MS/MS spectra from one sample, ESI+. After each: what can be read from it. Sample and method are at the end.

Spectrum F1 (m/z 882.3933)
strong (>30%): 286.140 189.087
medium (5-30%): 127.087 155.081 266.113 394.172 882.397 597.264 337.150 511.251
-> Best ion formula, uncertain: C36H56N11O15+. Confidence 0.59. Elutes at 42 s.
Peak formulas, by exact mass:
  m/z 189.087 C7H13N2O4+
  m/z 266.113 C12H16N3O4+
  m/z 286.140 C12H20N3O5+
  m/z 882.397 C36H56N11O15+ (precursor)

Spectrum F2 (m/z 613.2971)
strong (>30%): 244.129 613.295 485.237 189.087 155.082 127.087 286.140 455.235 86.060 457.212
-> Likely formula C25H40N8O10 ([M+H]+, ion C25H41N8O10+). Likely class: Polypeptides. Confidence 0.81. Elutes at 38 s.
Peak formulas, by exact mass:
  m/z 86.060 C4H8NO+
  m/z 189.087 C7H13N2O4+
  m/z 244.129 C10H18N3O4+
  m/z 286.140 C12H20N3O5+
  m/z 613.295 C25H41N8O10+ (precursor)

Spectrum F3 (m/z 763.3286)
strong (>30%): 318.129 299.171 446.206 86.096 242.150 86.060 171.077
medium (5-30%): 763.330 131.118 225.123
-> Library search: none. No formula scored well. By mass alone: 171.077 C7H11N2O3+, 131.118 C6H15N2O+, 86.096 C5H12N+, 86.060 C4H8NO+. Commonly read as 86.096 (leucine or isoleucine immonium), though other structures fit. Elutes at 34 s.

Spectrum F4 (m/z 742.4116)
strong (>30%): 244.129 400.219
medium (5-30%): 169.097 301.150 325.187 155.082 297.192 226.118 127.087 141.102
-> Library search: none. Ranked ion formulas (unconfirmed): C36H60N3O13+ (score 0.16, explains 100%). By mass alone: 169.097 C8H13N2O2+, 141.102 C7H13N2O+. Elutes at 35 s.

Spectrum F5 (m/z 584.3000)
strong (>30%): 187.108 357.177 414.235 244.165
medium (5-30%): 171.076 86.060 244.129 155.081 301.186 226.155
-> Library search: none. Ranked ion formulas (unconfirmed): C28H46N3O8S+ (score 0.10, explains 97%). By mass alone: 171.076 C7H11N2O3+, 86.060 C4H8NO+. Elutes at 46 s.

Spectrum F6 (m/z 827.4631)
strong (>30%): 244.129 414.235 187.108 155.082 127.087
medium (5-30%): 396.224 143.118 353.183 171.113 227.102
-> Likely formula C18H31N5O6 ([2M+H]+, ion C36H63N10O12+). This ion alone may not settle the call. Confidence 0.83. Elutes at 43 s.
Peak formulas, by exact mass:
  m/z 143.118 C7H15N2O+
  m/z 171.113 C8H15N2O2+
  m/z 187.108 C8H15N2O3+
  m/z 227.102 C10H15N2O4+
  m/z 244.129 C10H18N3O4+

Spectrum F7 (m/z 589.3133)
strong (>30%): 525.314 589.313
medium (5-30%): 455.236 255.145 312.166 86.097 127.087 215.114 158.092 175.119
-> Best ion formula, uncertain: C24H45N8O7S+. Confidence 0.52. Elutes at 34 s.
Peak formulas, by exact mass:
  m/z 86.097 C5H12N+
  m/z 158.092 C6H12N3O2+
  m/z 175.119 C6H15N4O2+
  m/z 215.114 C8H15N4O3+
  m/z 255.145 C11H19N4O3+
  m/z 312.166 C13H22N5O4+
  m/z 455.236 C18H31N8O6+
  m/z 525.314 C23H41N8O6+ loss of CH4OS
  m/z 589.313 C24H45N8O7S+ (precursor)

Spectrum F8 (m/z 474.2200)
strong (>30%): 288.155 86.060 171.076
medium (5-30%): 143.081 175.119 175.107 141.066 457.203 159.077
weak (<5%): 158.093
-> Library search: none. Ranked ion formulas (unconfirmed): C19H32N5O9+ (score 0.16, explains 96%). By mass alone: 171.076 C7H11N2O3+, 159.077 C6H11N2O3+, 143.081 C6H11N2O2+, 141.066 C6H9N2O2+, 86.060 C4H8NO+. Elutes at 40 s.

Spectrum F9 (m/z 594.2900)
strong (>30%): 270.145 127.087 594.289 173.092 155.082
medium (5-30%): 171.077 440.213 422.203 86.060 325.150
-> Tentatively NCC(=O)N1CCCC1C(=O)N1CC(O)CC1C(=O)NCC(=O)N1CCCC1C(=O)N1CC(O)CC1C(=O)NCC=O or a related isomer (C26H39N7O9, [M+H]+). Confidence 0.51. Elutes at 49 s.
Peak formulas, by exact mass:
  m/z 86.060 C4H8NO+
  m/z 171.077 C7H11N2O3+
  m/z 173.092 C7H13N2O3+
  m/z 270.145 C12H20N3O4+
  m/z 422.203 C19H28N5O6+
  m/z 440.213 C19H30N5O7+
  m/z 594.289 C26H40N7O9+ (precursor)

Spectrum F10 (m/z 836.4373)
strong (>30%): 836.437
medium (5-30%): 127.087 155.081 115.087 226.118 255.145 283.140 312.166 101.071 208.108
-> Tentatively CC(NC(=O)C1CCCN1C(=O)CN)C(=O)NCC(=O)N1CCCC1C(=O)NC(CCC(N)=O)C(=O)NCC(=O)N1CCCC1C(=O)NC(CCCN=C(N)N)C(=O)O or a related isomer (C35H57N13O11, [M+H]+). Likely class: Polypeptides. Confidence 0.52. Elutes at 34 s.
Possible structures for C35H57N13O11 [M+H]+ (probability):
  CC(NC(=O)C1CCCN1C(=O)CN)C(=O)NCC(=O)N1CCCC1C(=O)NC(CCC(N)=O)C(=O)NCC(=O)N1CCCC1C(=O)NC(CCCN=C(N)N)C(=O)O: 0.41
  something else: 0.59
Peak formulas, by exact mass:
  m/z 101.071 C4H9N2O+
  m/z 115.087 C5H11N2O+
  m/z 208.108 C10H14N3O2+
  m/z 226.118 C10H16N3O3+
  m/z 836.437 C35H58N13O11+ (precursor)

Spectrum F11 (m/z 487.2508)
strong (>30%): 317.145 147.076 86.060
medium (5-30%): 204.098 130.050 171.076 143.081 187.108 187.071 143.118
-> Likely formula C20H34N6O8 ([M+H]+, ion C20H35N6O8+). This scan alone may not settle the call. Confidence 0.75. Elutes at 46 s.
Peak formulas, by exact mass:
  m/z 86.060 C4H8NO+
  m/z 130.050 C5H8NO3+
  m/z 143.081 C6H11N2O2+
  m/z 143.118 C7H15N2O+
  m/z 147.076 C5H11N2O3+
  m/z 171.076 C7H11N2O3+
  m/z 187.071 C7H11N2O4+
  m/z 187.108 C8H15N2O3+
  m/z 204.098 C7H14N3O4+
  m/z 317.145 C12H21N4O6+

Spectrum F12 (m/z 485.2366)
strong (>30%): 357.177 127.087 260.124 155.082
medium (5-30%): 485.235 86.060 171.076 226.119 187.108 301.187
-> Likely formula C20H32N6O8 ([M+H]+, ion C20H33N6O8+). Confidence 0.74. Elutes at 32 s.
Peak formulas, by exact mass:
  m/z 86.060 C4H8NO+
  m/z 171.076 C7H11N2O3+
  m/z 187.108 C8H15N2O3+
  m/z 226.119 C10H16N3O3+
  m/z 260.124 C10H18N3O5+
  m/z 301.187 C13H25N4O4+
  m/z 357.177 C15H25N4O6+
  m/z 485.235 C20H33N6O8+ (precursor)

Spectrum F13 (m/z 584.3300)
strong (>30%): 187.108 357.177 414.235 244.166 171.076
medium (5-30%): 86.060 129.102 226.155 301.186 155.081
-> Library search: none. Ranked ion formulas (unconfirmed): C27H46N5O9+ (score 0.17, explains 100%). By mass alone: 171.076 C7H11N2O3+, 129.102 C6H13N2O+, 86.060 C4H8NO+. Elutes at 49 s.

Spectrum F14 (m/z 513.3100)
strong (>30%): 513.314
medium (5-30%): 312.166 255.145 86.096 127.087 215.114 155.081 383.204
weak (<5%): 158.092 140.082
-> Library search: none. No formula scored well. By mass alone: 158.092 C6H12N3O2+, 140.082 C6H10N3O+, 86.096 C5H12N+. Commonly read as 86.096 (leucine or isoleucine immonium), though other structures fit. Elutes at 32 s.

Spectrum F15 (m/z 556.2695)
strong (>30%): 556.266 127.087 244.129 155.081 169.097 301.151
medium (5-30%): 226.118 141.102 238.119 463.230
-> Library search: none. Ranked ion formulas (unconfirmed): C22H42N3O13+ (score 0.10, explains 96%). By mass alone: 169.097 C8H13N2O2+, 141.102 C7H13N2O+. Elutes at 32 s.

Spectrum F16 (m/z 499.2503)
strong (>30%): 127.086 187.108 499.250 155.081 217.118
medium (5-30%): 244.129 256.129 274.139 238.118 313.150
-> Likely formula C21H34N6O8 ([M+H]+, ion C21H35N6O8+). Likely class: Polypeptides. This scan alone may not settle the call. Confidence 0.89. Elutes at 31 s.
Peak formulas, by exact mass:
  m/z 187.108 C8H15N2O3+
  m/z 217.118 C9H17N2O4+
  m/z 238.118 C11H16N3O3+
  m/z 244.129 C10H18N3O4+
  m/z 256.129 C11H18N3O4+
  m/z 274.139 C11H20N3O5+
  m/z 313.150 C13H21N4O5+
  m/z 499.250 C21H35N6O8+ (precursor)

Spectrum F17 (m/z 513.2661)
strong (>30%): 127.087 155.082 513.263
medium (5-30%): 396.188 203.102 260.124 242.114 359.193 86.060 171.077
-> Tentatively CC(C)C(NC(=O)C1CCCN1C(=O)CN)C(=O)NCC(=O)N1CCCC1C(=O)NC(CO)C(=O)O or a related isomer (C22H36N6O8, [M+H]+). Likely class: Polypeptides. Confidence 0.70. Elutes at 47 s.
Possible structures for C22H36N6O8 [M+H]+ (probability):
  CC(C)C(NC(=O)C1CCCN1C(=O)CN)C(=O)NCC(=O)N1CCCC1C(=O)NC(CO)C(=O)O: 0.70
  something else: 0.30
Peak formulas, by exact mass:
  m/z 86.060 C4H8NO+
  m/z 171.077 C7H11N2O3+
  m/z 203.102 C8H15N2O4+
  m/z 242.114 C10H16N3O4+
  m/z 260.124 C10H18N3O5+
  m/z 359.193 C15H27N4O6+
  m/z 396.188 C17H26N5O6+
  m/z 513.263 C22H37N6O8+ (precursor)

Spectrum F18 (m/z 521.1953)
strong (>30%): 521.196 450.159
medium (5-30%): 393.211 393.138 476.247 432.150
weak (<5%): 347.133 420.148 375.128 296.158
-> Likely formula C20H30N6O9 ([M+Na]+, ion C20H30N6NaO9+). Confidence 0.86. Elutes at 44 s.
Peak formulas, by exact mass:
  m/z 296.158 C12H23N3NaO4+
  m/z 375.128 C15H20N4NaO6+
  m/z 393.211 C17H30N4NaO5+
  m/z 420.148 C16H23N5NaO7+
  m/z 432.150 C17H23N5NaO7+ loss of C3H7NO2
  m/z 450.159 C17H25N5NaO8+ loss of C3H5NO
  m/z 521.196 C20H30N6NaO9+ (precursor)

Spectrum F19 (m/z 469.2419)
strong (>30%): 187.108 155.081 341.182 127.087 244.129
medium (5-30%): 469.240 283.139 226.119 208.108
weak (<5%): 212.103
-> Tentatively CC(NC(=O)C1CCCN1C(=O)CNC(=O)C(C)NC(=O)C1CCCN1C(=O)CN)C(=O)O or a related isomer (C20H32N6O7, [M+H]+). Likely class: Polypeptides. Confidence 0.65. Elutes at 33 s.
Possible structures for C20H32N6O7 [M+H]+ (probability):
  CC(NC(=O)C1CCCN1C(=O)CNC(=O)C(C)NC(=O)C1CCCN1C(=O)CN)C(=O)O: 0.65
  something else: 0.35
Peak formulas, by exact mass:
  m/z 187.108 C8H15N2O3+
  m/z 208.108 C10H14N3O2+
  m/z 212.103 C9H14N3O3+
  m/z 226.119 C10H16N3O3+
  m/z 244.129 C10H18N3O4+
  m/z 283.139 C12H19N4O4+
  m/z 341.182 C15H25N4O5+
  m/z 469.240 C20H33N6O7+ (precursor)

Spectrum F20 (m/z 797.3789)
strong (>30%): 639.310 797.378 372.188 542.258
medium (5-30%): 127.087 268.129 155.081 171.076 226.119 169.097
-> Likely formula C33H52N10O13 ([M+H]+, ion C33H53N10O13+). Confidence 0.78. Elutes at 36 s.
Peak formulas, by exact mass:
  m/z 169.097 C8H13N2O2+
  m/z 171.076 C7H11N2O3+
  m/z 226.119 C10H16N3O3+
  m/z 268.129 C12H18N3O4+
  m/z 639.310 C27H43N8O10+
  m/z 797.378 C33H53N10O13+ (precursor)

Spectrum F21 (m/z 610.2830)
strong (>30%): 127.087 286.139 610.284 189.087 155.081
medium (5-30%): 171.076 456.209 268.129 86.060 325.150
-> Tentatively NCC(=O)N1CCCC1C(=O)N1CC(O)CC1C(=O)NCC(=O)N1CCCC1C(=O)N1CC(O)CC1C(=O)NCC(=O)O or a related isomer (C26H39N7O10, [M+H]+). Confidence 0.62. Elutes at 32 s.
Possible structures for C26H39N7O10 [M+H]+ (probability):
  NCC(=O)N1CCCC1C(=O)N1CC(O)CC1C(=O)NCC(=O)N1CCCC1C(=O)N1CC(O)CC1C(=O)NCC(=O)O: 0.62
  something else: 0.38
Peak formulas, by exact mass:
  m/z 86.060 C4H8NO+
  m/z 171.076 C7H11N2O3+
  m/z 189.087 C7H13N2O4+
  m/z 268.129 C12H18N3O4+
  m/z 286.139 C12H20N3O5+
  m/z 456.209 C19H30N5O8+
  m/z 610.284 C26H40N7O10+ (precursor)

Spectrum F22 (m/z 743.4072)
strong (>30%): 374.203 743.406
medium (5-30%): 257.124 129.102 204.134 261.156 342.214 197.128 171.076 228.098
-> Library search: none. No formula scored well. By mass alone: 171.076 C7H11N2O3+, 129.102 C6H13N2O+. Elutes at 37 s.

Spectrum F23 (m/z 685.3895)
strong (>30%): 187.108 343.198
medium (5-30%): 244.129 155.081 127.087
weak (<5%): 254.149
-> Best ion formula, uncertain: C30H53N8O10+. Confidence 0.75. Elutes at 35 s.
Possible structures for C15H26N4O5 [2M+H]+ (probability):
  CC(NC(=O)C1CCCN1C(=O)CNC(=O)C(N)C(C)C)C(=O)O (in silico): 0.22
  something else: 0.78
Peak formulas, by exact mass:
  m/z 187.108 C8H15N2O3+
  m/z 244.129 C10H18N3O4+

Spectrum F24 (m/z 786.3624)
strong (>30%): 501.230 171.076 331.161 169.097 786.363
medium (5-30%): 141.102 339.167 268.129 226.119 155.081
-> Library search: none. No formula scored well. By mass alone: 171.076 C7H11N2O3+, 169.097 C8H13N2O2+, 141.102 C7H13N2O+. Elutes at 41 s.

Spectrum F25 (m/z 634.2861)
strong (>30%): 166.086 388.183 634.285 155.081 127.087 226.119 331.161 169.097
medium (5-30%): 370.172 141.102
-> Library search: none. No formula scored well. By mass alone: 169.097 C8H13N2O2+, 141.102 C7H13N2O+. Elutes at 38 s.

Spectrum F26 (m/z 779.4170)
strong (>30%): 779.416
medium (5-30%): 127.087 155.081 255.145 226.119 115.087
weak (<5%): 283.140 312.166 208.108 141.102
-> Best ion formula, uncertain: C33H55N12O10+. Confidence 0.50. Elutes at 37 s.
Possible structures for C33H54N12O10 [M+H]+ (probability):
  CC(NC(=O)C1CCCN1C(=O)CN)C(=O)NCC(=O)N1CCCC1C(=O)NC(C)C(=O)NCC(=O)N1CCCC1C(=O)NC(CCCN=C(N)N)C(=O)O (in silico): 0.10
  something else: 0.90
Peak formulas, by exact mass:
  m/z 115.087 C5H11N2O+
  m/z 141.102 C7H13N2O+
  m/z 208.108 C10H14N3O2+
  m/z 226.119 C10H16N3O3+
  m/z 255.145 C11H19N4O3+
  m/z 779.416 C33H55N12O10+ (precursor)

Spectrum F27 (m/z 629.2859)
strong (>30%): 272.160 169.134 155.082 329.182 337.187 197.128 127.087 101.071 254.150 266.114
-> Likely formula C25H40N8O11 ([M+H]+, ion C25H41N8O11+). Confidence 0.82. Elutes at 49 s.
Possible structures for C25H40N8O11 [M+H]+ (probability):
  CC(C)C(NC(=O)C1CCCN1C(=O)CNC(=O)C(CCC(N)=O)NC(=O)C(CC(=O)O)NC(=O)CN)C(=O)NCC(=O)O (in silico): 0.17
  something else: 0.83
Peak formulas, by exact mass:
  m/z 101.071 C4H9N2O+
  m/z 169.134 C9H17N2O+
  m/z 197.128 C10H17N2O2+
  m/z 254.150 C12H20N3O3+
  m/z 272.160 C12H22N3O4+

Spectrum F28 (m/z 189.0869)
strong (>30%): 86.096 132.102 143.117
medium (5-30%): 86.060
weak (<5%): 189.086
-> Likely formula C7H12N2O4 ([M+H]+, ion C7H13N2O4+). Much of the strong signal is not assigned to this ion. Elutes at 39 s.

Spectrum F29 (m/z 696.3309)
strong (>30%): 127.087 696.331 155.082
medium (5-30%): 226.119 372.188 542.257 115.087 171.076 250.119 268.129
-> Likely formula C29H45N9O11 ([M+H]+, ion C29H46N9O11+). Confidence 0.85. Elutes at 39 s.
Possible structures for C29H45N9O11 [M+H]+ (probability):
  CC(NC(=O)CNC(=O)C(CCC(N)=O)NC(=O)C1CCCN1C(=O)CNC(=O)C1CC(O)CN1C(=O)C1CCCN1C(=O)CN)C(=O)O (in silico): 0.21
  something else: 0.79
Peak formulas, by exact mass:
  m/z 115.087 C5H11N2O+
  m/z 171.076 C7H11N2O3+
  m/z 226.119 C10H16N3O3+
  m/z 250.119 C12H16N3O3+
  m/z 268.129 C12H18N3O4+
  m/z 542.257 C22H36N7O9+
  m/z 696.331 C29H46N9O11+ (precursor)

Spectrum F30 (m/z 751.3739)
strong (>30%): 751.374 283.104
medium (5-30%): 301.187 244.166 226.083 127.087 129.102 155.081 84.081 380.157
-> Likely formula C32H50N10O11 ([M+H]+, ion C32H51N10O11+). Confidence 0.73. Elutes at 36 s.
Peak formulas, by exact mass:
  m/z 84.081 C5H10N+
  m/z 129.102 C6H13N2O+
  m/z 244.166 C11H22N3O3+
  m/z 283.104 C11H15N4O5+
  m/z 301.187 C13H25N4O4+
  m/z 751.374 C32H51N10O11+ (precursor)

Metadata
Sample origin: Bacillus
Instrument: Q Exactive
Preparation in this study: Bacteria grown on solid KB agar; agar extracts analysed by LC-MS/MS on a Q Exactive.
Run details: strain: FZB42; time: 48 h
Data set: Pseud Bac interaction
Accession: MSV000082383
